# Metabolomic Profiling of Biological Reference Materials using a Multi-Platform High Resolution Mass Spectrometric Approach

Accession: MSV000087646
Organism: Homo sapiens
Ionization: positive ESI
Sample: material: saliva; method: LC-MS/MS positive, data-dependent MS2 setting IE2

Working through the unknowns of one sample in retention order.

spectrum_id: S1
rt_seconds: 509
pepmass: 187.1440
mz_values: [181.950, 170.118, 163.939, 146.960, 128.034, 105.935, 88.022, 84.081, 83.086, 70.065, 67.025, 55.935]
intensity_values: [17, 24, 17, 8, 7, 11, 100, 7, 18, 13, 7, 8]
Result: The ion is C9H19N2O2+. A better scan would help confirm this.

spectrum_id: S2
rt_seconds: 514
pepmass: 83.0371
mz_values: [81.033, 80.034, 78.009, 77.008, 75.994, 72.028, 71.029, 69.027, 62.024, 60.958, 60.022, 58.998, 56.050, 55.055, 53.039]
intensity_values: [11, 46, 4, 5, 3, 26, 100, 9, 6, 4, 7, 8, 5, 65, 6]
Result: Low-mass fragments fit 53.039 C4H5+. Formula: undetermined. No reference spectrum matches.

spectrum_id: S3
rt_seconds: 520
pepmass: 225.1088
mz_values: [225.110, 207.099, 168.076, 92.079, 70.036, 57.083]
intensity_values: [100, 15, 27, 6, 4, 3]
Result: Tentative composition C10H18NaO4+. A better scan would help confirm this.

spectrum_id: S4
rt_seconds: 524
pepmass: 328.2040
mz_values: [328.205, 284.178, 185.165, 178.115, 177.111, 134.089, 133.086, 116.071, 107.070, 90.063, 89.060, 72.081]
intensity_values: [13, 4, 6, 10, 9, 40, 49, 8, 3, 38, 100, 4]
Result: [M+H]+ of C14H30O8: heptaethylene glycol, OCCOCCOCCOCCOCCOCCOCCO. Class: Organooxygen compounds. What was isolated is the M+1 isotope of that ion.

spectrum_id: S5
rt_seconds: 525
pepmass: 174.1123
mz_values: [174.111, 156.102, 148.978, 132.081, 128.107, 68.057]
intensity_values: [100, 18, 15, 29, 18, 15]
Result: Ion C8H16NO3+, likely [M+H]+ of C8H15NO3; structure open.

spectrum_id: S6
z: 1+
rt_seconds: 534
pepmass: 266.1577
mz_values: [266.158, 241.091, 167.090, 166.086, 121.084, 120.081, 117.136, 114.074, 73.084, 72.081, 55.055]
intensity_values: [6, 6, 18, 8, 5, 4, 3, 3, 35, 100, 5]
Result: [M+H]+ of C14H20N2O3; a weak lead is Valylphenylalanine, CC(C)C(N)C(=O)NC(Cc1ccccc1)C(=O)O or something close to it. What was isolated is the M+1 isotope of that ion.

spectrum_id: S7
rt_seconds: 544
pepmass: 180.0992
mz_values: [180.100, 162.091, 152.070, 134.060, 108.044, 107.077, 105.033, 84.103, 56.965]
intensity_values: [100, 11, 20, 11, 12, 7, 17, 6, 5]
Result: The ion is C8H15NNaO2+. This ion alone may not settle the call.

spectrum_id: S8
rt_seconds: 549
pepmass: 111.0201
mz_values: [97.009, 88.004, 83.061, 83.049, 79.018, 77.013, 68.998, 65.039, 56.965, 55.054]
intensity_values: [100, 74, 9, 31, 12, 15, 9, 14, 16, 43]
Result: Tentative composition C4H8KO+. This ion alone may not settle the call.

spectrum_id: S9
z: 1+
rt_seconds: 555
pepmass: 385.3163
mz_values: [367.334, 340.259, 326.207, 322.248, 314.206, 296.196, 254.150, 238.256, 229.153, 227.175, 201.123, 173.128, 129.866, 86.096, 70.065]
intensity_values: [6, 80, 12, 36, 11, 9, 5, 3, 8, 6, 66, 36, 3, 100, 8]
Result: Precursor loses C2H7N to 340.259. Tentative formulas, best first: C20H41N4O3+ (66% of fragment height). Top candidate: [M+H]+ of C20H40N4O3. Under C20H41N4O3+: fragments: 340.259 C18H34N3O3+, 322.248 C18H32N3O2+, 229.153 C11H21N2O3+, 227.175 C12H23N2O2+, 201.123 C9H17N2O3+, 173.128 C8H17N2O2+, 86.096 C5H12N+, 70.065 C4H8N+. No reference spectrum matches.

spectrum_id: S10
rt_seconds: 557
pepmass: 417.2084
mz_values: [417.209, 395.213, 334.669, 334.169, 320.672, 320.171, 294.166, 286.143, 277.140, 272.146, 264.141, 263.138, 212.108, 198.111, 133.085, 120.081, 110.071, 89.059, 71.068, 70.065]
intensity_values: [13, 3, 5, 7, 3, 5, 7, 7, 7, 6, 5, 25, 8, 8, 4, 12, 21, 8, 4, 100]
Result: Low-mass fragments fit 120.081 C8H10N+, 110.071 C5H8N3+, 89.059 C4H9O2+, 70.065 C4H8N+. Possible markers: 110.071 (histidine immonium), 70.065 (proline immonium). Formula: undetermined. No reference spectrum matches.

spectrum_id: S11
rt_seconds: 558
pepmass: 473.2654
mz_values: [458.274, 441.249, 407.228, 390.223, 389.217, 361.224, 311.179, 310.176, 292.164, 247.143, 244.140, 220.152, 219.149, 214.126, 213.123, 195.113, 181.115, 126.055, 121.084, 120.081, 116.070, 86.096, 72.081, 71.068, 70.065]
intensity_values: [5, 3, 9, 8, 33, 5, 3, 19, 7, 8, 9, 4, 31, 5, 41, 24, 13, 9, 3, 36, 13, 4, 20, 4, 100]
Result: Low-mass fragments fit 126.055 C6H8NO2+, 120.081 C8H10N+, 116.070 C5H10NO2+, 72.081 C4H10N+, 70.065 C4H8N+. Possible markers: 120.081 (phenylalanine immonium), 70.065 (proline immonium). Formula: undetermined. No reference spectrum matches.

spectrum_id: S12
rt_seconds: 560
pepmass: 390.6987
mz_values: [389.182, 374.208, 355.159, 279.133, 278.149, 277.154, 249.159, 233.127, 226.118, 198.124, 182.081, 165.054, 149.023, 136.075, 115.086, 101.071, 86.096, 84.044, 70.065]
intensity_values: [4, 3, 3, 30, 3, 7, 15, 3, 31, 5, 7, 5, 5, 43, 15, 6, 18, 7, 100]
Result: Low-mass fragments fit 136.075 C8H10NO+, 115.086 C5H11N2O+, 101.071 C4H9N2O+, 86.096 C5H12N+, 84.044 C4H6NO+, 70.065 C4H8N+. Possible markers: 136.075 (tyrosine immonium), 86.096 (leucine or isoleucine immonium), 70.065 (proline immonium). Formula: undetermined. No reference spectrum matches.

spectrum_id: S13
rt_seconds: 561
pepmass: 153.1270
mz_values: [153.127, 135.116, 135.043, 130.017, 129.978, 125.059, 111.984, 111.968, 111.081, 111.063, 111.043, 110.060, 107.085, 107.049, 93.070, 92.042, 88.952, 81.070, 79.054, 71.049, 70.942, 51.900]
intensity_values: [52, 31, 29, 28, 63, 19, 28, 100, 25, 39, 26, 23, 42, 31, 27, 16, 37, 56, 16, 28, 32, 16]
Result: The ion is C10H17O+.

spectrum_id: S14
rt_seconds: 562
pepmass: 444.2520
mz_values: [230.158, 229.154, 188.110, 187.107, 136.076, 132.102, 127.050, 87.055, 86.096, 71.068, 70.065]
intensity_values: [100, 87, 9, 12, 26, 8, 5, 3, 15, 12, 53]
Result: Tentative composition C20H35N4O7+. What was isolated is the M+1 isotope of that ion.

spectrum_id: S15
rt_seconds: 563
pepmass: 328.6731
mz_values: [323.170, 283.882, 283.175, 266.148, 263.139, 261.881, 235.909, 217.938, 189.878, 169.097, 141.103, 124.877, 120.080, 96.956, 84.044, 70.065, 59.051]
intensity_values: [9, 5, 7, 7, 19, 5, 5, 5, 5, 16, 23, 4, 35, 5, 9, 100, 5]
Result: Low-mass fragments fit 120.080 C8H10N+, 84.044 C4H6NO+, 70.065 C4H8N+. Possible markers: 120.080 (phenylalanine immonium), 70.065 (proline immonium). Formula: undetermined. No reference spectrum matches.

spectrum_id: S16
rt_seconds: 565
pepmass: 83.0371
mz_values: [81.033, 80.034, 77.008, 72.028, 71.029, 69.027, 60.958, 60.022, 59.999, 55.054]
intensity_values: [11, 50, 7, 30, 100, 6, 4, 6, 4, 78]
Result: Formula: undetermined. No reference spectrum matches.

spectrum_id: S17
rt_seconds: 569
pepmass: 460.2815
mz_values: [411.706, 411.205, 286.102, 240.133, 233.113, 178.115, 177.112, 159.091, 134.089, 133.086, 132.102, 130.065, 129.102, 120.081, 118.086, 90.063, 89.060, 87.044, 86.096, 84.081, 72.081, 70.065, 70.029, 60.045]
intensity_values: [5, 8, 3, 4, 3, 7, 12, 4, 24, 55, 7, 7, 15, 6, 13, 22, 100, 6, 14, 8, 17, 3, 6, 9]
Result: Low-mass fragments fit 133.086 C6H13O3+, 132.102 C6H14NO2+, 130.065 C9H8N+, 129.102 C6H13N2O+, 120.081 C8H10N+, 118.086 C5H12NO2+, 89.060 C4H9O2+, 87.044 C4H7O2+, 86.096 C5H12N+, 84.081 C5H10N+, 72.081 C4H10N+, 70.029 C3H4NO+, 60.045 C2H6NO+. Possible markers: 133.086 (polyethylene glycol unit), 89.060 (polyethylene glycol unit). Formula: undetermined. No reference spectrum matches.

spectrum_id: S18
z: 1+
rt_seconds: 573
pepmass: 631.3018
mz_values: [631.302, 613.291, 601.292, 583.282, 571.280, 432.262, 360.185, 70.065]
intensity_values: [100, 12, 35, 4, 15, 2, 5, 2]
ann: ["C37H39N6O4+ (precursor)", "C37H37N6O3+", "C36H37N6O3+", "C36H35N6O2+", "C35H35N6O2+", null, null, "C4H8N+"]
Result: Tentative composition C37H39N6O4+.
Chance of each structure for C37H38N6O4 [M+H]+: CN1CCN(C(=O)c2ccc(Nc3cc(-c4cccc(-n5ccc6cc(C7(C)CC7)ccc6c5=O)c4CO)cn(C)c3=O)nc2)CC1 (0.36) | none of these (0.64)

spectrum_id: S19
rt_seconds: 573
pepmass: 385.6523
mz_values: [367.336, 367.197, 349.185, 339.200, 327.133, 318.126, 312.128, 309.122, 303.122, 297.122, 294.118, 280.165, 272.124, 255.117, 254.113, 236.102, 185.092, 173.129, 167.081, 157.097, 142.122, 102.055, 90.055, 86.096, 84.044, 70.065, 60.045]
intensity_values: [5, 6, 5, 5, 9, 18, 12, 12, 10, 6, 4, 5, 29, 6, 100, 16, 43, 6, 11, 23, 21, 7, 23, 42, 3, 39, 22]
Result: Low-mass fragments fit 167.081 C8H11N2O2+, 157.097 C7H13N2O2+, 142.122 C8H16NO+, 102.055 C4H8NO2+, 90.055 C3H8NO2+, 86.096 C5H12N+, 70.065 C4H8N+, 60.045 C2H6NO+. Possible markers: 86.096 (leucine or isoleucine immonium), 70.065 (proline immonium). Formula: undetermined. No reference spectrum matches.
